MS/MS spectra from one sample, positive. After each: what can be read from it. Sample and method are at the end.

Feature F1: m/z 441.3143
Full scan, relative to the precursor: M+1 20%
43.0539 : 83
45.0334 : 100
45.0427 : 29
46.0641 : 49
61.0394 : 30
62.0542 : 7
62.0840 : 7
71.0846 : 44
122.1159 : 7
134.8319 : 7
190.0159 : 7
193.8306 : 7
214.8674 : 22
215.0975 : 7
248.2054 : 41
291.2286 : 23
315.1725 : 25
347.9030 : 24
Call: By mass alone: 71.0846 C5H11+, 46.0641 C2H8N+, 45.0334 C2H5O+, 43.0539 C3H7+. No confident formula. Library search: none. RT = 24.8 min Collision energy 20.

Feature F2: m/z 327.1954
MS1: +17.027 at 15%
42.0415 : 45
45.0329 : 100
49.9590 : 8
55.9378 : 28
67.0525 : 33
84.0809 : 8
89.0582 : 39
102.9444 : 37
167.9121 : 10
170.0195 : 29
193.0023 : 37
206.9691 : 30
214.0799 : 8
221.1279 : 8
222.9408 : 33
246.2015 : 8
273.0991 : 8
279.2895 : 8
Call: By mass alone: 89.0582 C4H9O2+, 84.0809 C5H10N+, 45.0329 C2H5O+. No confident formula. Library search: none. RT = 24.8 min Collision energy 20.

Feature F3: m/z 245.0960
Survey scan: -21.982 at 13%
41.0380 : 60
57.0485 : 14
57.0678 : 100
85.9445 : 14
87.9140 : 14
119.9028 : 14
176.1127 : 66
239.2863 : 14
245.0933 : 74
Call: By mass alone: 57.0678 C4H9+, 41.0380 C3H5+. No confident formula. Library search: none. RT = 24.8 min Collision energy 20.

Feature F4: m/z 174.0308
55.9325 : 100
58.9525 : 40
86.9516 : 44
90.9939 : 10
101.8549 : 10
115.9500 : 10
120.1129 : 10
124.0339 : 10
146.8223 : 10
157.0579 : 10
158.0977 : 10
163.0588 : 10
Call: Likely inorganic or metal-containing ion. RT = 24.9 min Collision energy 20.

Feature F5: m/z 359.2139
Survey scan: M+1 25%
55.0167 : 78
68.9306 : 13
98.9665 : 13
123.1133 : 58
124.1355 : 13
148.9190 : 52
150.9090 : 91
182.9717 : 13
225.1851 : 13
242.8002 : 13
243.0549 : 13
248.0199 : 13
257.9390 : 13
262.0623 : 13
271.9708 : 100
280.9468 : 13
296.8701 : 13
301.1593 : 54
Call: Tentative composition C20H32NaO4+. This scan alone may not settle the call. Much of the strong signal is not assigned to this ion. RT = 24.7 min Collision energy 20.

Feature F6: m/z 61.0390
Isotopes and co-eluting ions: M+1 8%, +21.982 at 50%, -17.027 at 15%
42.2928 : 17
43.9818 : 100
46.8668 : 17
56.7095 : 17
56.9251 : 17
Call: Tentative composition CH5N2O+. This scan alone may not settle the call. Much of the strong signal is not assigned to this ion. RT = 24.6 min Collision energy 20.

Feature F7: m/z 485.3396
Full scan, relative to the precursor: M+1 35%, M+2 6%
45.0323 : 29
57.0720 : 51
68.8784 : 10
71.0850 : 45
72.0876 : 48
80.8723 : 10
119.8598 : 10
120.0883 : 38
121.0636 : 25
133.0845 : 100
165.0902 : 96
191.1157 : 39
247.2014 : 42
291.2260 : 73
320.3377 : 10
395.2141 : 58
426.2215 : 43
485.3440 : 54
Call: By mass alone: 71.0850 C5H11+, 45.0323 C2H5O+. No confident formula. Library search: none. RT = 24.6 min Collision energy 20.

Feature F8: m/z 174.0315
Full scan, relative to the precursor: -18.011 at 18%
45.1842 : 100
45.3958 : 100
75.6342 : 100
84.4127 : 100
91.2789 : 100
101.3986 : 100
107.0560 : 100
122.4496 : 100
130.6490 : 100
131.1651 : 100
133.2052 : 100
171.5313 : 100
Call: Likely inorganic or metal-containing ion. This scan alone may not settle the call. RT = 24.8 min Collision energy 20.

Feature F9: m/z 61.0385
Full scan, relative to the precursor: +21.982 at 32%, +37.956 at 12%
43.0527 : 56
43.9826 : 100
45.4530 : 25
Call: Tentative composition CH5N2O+. This scan alone may not settle the call. Much of the strong signal is not assigned to this ion. RT = 24.9 min Collision energy 20.

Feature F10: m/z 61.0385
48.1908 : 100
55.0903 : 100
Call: Tentative composition CH5N2O+. This scan alone may not settle the call. Much of the strong signal is not assigned to this ion. RT = 24.7 min Collision energy 20.

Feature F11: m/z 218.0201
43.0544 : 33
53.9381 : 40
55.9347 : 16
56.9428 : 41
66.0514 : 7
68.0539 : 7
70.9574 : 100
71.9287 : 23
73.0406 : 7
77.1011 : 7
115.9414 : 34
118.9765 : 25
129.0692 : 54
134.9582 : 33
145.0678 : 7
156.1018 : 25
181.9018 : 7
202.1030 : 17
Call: Likely inorganic or metal-containing ion. RT = 24.6 min Collision energy 20.

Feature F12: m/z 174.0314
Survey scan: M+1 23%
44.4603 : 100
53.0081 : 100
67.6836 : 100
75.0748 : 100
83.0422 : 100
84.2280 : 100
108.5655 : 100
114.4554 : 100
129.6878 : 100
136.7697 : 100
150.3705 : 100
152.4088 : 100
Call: Likely inorganic or metal-containing ion. This scan alone may not settle the call. RT = 24.9 min Collision energy 20.

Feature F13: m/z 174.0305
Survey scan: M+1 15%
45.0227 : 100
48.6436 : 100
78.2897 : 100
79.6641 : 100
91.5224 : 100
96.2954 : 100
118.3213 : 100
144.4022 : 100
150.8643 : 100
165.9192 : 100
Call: Likely inorganic or metal-containing ion. This scan alone may not settle the call. RT = 24.8 min Collision energy 20.

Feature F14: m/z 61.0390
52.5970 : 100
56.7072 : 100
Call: Tentative composition CH5N2O+. This scan alone may not settle the call. Much of the strong signal is not assigned to this ion. RT = 24.6 min Collision energy 20.

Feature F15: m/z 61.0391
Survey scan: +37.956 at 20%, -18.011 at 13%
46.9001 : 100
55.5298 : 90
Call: Tentative composition CH5N2O+. This scan alone may not settle the call. Much of the strong signal is not assigned to this ion. RT = 24.7 min Collision energy 20.

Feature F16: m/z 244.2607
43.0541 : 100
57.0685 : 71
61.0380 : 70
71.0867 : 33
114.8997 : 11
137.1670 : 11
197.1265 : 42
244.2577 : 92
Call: By mass alone: 57.0685 C4H9+, 43.0541 C3H7+. No confident formula. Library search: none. RT = 24.7 min Collision energy 20.

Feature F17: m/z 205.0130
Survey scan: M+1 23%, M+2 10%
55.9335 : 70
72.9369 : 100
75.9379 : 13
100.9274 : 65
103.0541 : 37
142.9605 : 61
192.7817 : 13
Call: Likely inorganic or metal-containing ion. RT = 24.8 min Collision energy 20.

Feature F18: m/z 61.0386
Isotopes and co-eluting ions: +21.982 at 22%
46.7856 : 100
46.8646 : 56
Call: Tentative composition CH5N2O+. This scan alone may not settle the call. Much of the strong signal is not assigned to this ion. RT = 24.7 min Collision energy 20.

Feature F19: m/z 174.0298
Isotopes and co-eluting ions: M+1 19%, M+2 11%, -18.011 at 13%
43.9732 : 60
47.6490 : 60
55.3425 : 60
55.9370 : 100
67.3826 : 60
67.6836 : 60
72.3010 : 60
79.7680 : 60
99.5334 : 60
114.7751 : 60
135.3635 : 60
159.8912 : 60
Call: Likely inorganic or metal-containing ion. This scan alone may not settle the call. RT = 24.7 min Collision energy 20.

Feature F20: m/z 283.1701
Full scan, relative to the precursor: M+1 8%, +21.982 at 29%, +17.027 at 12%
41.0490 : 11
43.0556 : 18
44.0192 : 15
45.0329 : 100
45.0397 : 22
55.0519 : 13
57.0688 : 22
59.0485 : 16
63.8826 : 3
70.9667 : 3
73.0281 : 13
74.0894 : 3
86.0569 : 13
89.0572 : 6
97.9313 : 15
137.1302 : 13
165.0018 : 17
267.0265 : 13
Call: By mass alone: 73.0281 C3H5O2+, 59.0485 C3H7O+, 57.0688 C4H9+, 45.0329 C2H5O+, 43.0556 C3H7+. Formula candidates: C19H23O2+, score 0.16; C16H27O2S+, score 0.14; C12H27O7+, score 0.10. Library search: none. RT = 24.8 min Collision energy 20.

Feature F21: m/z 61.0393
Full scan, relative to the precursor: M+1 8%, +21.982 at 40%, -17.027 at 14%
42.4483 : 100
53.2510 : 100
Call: Tentative composition CH5N2O+. This scan alone may not settle the call. Much of the strong signal is not assigned to this ion. RT = 24.7 min Collision energy 20.

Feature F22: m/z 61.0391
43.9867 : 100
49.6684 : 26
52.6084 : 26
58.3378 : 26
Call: Tentative composition CH5N2O+. This scan alone may not settle the call. Much of the strong signal is not assigned to this ion. RT = 24.6 min Collision energy 20.

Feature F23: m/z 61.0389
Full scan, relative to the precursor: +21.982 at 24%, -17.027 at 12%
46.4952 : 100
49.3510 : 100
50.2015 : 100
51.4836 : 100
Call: Tentative composition CH5N2O+. This scan alone may not settle the call. RT = 24.7 min Collision energy 20.

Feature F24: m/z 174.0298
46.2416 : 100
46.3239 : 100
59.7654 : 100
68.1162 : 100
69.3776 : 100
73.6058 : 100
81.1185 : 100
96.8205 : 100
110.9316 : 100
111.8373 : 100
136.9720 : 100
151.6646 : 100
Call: Likely inorganic or metal-containing ion. This scan alone may not settle the call. RT = 24.9 min Collision energy 20.

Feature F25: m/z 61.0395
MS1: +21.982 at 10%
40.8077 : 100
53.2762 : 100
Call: Tentative composition CH5N2O+. This scan alone may not settle the call. RT = 24.9 min Collision energy 20.

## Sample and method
Species: Homo sapiens
Instrument: Bruker TIMS tof MS
Material: urine
Extract: untreated raw urine
Sample: sample source: Urine; chromatography: Reversed phase; Bruker Intensity Solo 1.8 C18-2 (2.1 × 100 mm 1.8 μm 90 Å); factor: Metabolite peak Area
Title: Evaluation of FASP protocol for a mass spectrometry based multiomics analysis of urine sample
